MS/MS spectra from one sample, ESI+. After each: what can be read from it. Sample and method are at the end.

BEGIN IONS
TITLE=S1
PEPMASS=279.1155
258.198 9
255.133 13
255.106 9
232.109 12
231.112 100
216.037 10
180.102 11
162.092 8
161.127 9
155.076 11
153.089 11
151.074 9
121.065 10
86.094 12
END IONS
Neutral losses: CH4S to 231.112. Small ions: 121.065 C8H9O+. Candidate ion formulas, none certain: C14H19N2O2S+, score 0.24. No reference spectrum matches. Retention 165 s.

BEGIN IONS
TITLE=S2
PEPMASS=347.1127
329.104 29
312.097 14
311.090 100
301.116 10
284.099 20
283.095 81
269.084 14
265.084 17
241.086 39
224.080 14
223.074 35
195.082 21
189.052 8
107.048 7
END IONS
Ion formula probably C18H19O7+. A better scan would help confirm this. Retention 162 s.

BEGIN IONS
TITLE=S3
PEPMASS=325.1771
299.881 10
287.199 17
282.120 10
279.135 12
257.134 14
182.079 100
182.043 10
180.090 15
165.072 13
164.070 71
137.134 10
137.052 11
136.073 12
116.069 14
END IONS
Neutral losses: C2H6O to 279.135. No formula scored well. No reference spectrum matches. Retention 159 s.

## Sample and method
Sample origin: Mus musculus
Acquired on: maXis
This injection: treatment: poly I:C, no Streptococcus; material: cecum
Project: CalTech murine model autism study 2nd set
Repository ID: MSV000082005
